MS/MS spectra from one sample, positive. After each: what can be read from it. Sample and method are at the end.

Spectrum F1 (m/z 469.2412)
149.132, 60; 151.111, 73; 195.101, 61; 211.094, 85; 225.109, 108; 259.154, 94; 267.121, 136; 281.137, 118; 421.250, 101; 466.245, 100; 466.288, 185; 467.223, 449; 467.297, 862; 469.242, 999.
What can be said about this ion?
Ion formula C22H38NaO9+; adduct and structure open. It comes off at 5.6 min.

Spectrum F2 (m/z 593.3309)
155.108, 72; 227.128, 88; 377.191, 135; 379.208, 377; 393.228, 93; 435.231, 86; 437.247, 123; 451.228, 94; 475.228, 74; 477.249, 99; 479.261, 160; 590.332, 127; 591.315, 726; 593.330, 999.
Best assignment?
Tentative composition C30H50NaO10+. This scan alone may not settle the call. It comes off at 5.6 min.
Peak formulas, by exact mass: m/z 593.330 C30H50NaO10+ (precursor); m/z 477.249 C24H38NaO8+; m/z 475.228 C24H36NaO8+; m/z 451.228 C22H36NaO8+; m/z 379.208 C19H32NaO6+; m/z 377.191 C19H30NaO6+; m/z 227.128 C12H19O4+; m/z 155.108 C9H15O2+

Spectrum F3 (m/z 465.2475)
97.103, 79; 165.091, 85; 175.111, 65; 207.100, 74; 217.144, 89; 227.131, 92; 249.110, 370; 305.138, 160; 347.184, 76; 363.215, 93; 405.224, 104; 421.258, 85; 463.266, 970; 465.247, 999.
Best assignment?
Not annotated. It comes off at 5.6 min.

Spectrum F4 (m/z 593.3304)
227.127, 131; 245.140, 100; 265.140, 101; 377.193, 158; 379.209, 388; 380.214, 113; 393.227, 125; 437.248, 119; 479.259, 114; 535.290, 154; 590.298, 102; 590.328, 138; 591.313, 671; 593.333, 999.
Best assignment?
Likely formula C30H50O10 ([M+Na]+, ion C30H50NaO10+). It comes off at 5.7 min.
Peak formulas, by exact mass: m/z 593.333 C30H50NaO10+ (precursor); m/z 479.259 C24H40NaO8+; m/z 437.248 C22H38NaO7+; m/z 265.140 C13H22NaO4+; m/z 245.140 C12H21O5+; m/z 227.127 C12H19O4+

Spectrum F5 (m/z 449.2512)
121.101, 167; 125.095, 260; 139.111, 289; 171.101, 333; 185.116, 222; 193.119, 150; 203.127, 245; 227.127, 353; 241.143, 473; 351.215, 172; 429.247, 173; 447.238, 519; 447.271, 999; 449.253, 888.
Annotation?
Neutral losses: HF to 429.247. By mass alone: 121.101 C9H13+. It comes off at 5.7 min.

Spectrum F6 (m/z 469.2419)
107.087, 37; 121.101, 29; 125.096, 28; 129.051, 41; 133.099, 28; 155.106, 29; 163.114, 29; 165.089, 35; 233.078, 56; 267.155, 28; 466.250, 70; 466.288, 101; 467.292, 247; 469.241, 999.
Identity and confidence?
Ion formula C22H38NaO9+; adduct and structure open. This scan alone may not settle the call. It comes off at 5.7 min.

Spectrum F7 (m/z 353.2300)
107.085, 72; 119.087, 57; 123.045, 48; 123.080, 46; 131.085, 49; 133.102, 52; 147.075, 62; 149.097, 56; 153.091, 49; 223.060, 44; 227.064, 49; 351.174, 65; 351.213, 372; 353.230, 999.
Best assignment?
By mass alone: 149.097 C10H13O+, 133.102 C10H13+, 107.085 C8H11+. It comes off at 5.7 min.

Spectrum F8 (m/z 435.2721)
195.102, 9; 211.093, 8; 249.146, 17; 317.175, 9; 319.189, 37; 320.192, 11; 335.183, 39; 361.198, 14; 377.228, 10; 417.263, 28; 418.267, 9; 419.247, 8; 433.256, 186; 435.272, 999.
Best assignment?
Tentative composition C23H40NaO6+. It comes off at 5.7 min.

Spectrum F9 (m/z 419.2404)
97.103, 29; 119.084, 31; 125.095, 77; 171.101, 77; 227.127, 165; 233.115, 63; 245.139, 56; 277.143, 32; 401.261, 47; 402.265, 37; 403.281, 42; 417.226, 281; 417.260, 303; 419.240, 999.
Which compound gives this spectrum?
Tentative composition C24H35O6+. This scan alone may not settle the call. It comes off at 5.8 min.

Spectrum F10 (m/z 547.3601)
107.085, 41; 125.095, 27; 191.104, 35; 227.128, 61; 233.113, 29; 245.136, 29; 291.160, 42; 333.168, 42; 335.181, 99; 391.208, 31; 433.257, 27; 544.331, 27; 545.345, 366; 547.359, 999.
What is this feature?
By mass alone: 107.085 C8H11+. It comes off at 5.8 min.

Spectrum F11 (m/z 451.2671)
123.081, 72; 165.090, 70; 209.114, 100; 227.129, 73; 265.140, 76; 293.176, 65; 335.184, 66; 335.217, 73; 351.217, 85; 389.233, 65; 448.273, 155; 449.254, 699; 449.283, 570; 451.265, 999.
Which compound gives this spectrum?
No confident match or formula. It comes off at 5.8 min.

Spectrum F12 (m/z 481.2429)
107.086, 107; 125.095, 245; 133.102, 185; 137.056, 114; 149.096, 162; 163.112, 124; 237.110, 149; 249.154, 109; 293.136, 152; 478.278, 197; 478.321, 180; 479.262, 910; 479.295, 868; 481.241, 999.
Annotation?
By mass alone: 133.102 C10H13+, 107.086 C8H11+. It comes off at 5.8 min.

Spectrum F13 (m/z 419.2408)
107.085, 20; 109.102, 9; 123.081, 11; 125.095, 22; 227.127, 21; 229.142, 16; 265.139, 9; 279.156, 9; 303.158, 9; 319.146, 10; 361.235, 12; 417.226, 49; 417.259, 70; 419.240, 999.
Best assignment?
Tentative composition C24H35O6+. This scan alone may not settle the call. It comes off at 5.8 min.

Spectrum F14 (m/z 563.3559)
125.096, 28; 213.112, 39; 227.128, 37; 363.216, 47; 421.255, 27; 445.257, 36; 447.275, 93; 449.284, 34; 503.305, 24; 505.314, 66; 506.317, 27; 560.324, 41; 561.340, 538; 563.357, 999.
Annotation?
Tentative formulas, best first: C27H51N2O10+ (88% of fragment height). It comes off at 5.8 min.

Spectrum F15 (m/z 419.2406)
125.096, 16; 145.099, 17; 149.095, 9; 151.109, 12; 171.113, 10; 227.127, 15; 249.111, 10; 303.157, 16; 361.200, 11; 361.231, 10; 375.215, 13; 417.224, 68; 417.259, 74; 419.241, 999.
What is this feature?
Tentative composition C24H35O6+. This scan alone may not settle the call. It comes off at 5.8 min.

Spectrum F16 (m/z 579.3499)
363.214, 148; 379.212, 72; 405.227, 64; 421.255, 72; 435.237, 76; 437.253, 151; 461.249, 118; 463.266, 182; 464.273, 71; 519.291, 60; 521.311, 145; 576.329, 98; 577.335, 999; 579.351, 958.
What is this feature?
Tentative formulas, best first: C30H52NaO9+ (96% of fragment height). It comes off at 5.8 min.

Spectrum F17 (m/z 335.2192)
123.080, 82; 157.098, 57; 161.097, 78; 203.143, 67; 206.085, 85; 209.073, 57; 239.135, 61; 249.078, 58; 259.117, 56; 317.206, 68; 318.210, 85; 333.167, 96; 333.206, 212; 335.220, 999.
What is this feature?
Tentative composition C20H31O4+. This scan alone may not settle the call. It comes off at 5.8 min.

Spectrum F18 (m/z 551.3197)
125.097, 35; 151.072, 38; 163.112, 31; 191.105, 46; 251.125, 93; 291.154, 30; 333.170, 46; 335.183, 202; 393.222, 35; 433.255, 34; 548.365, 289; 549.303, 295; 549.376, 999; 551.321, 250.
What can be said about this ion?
Tentative composition C28H48NaO9+. Some main peaks are unassigned, so the spectrum may be mixed. It comes off at 5.9 min.

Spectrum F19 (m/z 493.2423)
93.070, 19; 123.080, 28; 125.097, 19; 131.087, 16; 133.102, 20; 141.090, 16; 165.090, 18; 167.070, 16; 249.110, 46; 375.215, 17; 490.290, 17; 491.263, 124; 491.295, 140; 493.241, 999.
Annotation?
Tentative composition C24H38NaO9+. This scan alone may not settle the call. It comes off at 5.9 min.

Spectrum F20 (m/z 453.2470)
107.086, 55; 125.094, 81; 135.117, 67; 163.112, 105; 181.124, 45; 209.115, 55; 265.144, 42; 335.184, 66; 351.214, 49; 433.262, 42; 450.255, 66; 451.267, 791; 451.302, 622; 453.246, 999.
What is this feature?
By mass alone: 135.117 C10H15+, 107.086 C8H11+. It comes off at 5.9 min.

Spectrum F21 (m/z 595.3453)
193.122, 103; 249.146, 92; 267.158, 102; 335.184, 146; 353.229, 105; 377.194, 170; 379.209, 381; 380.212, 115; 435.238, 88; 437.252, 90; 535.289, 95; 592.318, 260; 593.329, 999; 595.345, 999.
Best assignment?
Tentative composition C30H52NaO10+. It comes off at 5.9 min.

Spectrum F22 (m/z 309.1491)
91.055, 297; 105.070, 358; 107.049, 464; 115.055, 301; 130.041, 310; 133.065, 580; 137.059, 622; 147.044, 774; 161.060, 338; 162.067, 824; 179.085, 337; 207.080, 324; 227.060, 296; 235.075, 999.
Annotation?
Tentative composition C20H21O3+. It comes off at 5.9 min.
Peak formulas, by exact mass: m/z 235.075 C16H11O2+; m/z 207.080 C15H11O+; m/z 179.085 C14H11+; m/z 162.067 C10H10O2+•; m/z 161.060 C10H9O2+; m/z 147.044 C9H7O2+; m/z 137.059 C8H9O2+; m/z 133.065 C9H9O+; m/z 130.041 C9H6O+•; m/z 115.055 C9H7+; m/z 107.049 C7H7O+; m/z 105.070 C8H9+; m/z 91.055 C7H7+

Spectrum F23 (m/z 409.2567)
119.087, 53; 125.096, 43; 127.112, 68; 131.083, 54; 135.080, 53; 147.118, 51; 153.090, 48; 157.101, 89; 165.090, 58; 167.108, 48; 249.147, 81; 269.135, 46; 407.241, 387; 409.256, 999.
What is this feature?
Tentative composition C21H38NaO6+. This scan alone may not settle the call. It comes off at 5.9 min.
Peak formulas, by exact mass: m/z 409.256 C21H38NaO6+ (precursor); m/z 269.135 C12H22NaO5+; m/z 249.147 C13H22NaO3+; m/z 167.108 C10H15O2+; m/z 165.090 C10H13O2+; m/z 157.101 C12H13+; m/z 147.118 C11H15+; m/z 135.080 C9H11O+; m/z 127.112 C8H15O+; m/z 125.096 C8H13O+

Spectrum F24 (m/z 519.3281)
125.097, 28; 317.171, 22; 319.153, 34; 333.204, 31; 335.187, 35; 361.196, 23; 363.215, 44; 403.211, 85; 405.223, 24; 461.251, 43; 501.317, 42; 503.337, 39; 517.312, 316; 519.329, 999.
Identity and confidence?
Neutral losses: H2O to 501.317. By mass alone: 125.097 C8H13O+. It comes off at 5.9 min.

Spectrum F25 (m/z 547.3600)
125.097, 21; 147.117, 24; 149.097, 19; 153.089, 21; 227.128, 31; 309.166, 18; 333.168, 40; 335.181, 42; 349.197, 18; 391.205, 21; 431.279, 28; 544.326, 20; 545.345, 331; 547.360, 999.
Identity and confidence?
Tentative composition C30H52NaO7+. It comes off at 6.0 min.

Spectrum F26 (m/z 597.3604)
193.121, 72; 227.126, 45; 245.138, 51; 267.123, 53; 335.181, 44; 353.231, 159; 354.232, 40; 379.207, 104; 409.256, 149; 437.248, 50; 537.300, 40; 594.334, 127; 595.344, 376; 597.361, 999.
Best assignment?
Tentative composition C33H49N4O6+. This scan alone may not settle the call. It comes off at 6.0 min.
Peak formulas, by exact mass: m/z 597.361 C33H49N4O6+ (precursor); m/z 537.300 C31H41N2O6+; m/z 437.248 C31H33O2+; m/z 379.207 C19H29N3O5+•; m/z 245.138 C12H21O5+; m/z 193.121 C12H17O2+

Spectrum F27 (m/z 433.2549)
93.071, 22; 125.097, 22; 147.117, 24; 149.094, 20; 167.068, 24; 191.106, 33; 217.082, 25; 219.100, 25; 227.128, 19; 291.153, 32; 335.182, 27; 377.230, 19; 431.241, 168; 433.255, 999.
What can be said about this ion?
By mass alone: 147.117 C11H15+, 125.097 C8H13O+, 93.071 C7H9+. Tentative formulas, best first: C23H38NaO6+ (94% of fragment height). It comes off at 6.0 min.

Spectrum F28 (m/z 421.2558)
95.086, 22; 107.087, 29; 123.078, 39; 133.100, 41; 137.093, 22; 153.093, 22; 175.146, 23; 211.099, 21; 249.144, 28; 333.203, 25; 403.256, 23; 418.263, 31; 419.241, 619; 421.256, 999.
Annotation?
Tentative composition C22H38NaO6+. It comes off at 6.0 min.

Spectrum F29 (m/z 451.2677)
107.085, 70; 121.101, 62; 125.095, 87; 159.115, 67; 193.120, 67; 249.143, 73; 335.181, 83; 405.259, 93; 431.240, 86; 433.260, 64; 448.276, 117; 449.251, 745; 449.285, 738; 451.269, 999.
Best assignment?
Tentative composition C23H40NaO7+. This spectrum alone may not be enough to confirm it. It comes off at 6.0 min.

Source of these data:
Organism or sample type: Homo sapiens
Acquired on: maXis
Study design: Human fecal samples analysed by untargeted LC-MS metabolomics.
Preparation in this study: C18 reversed-phase UPLC coupled to Bruker Daltonics maXis Impact QTOF mass spectrometer.
Material: feces
Method: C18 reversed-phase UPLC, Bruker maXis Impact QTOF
Data set: ONR - Human- QTOF
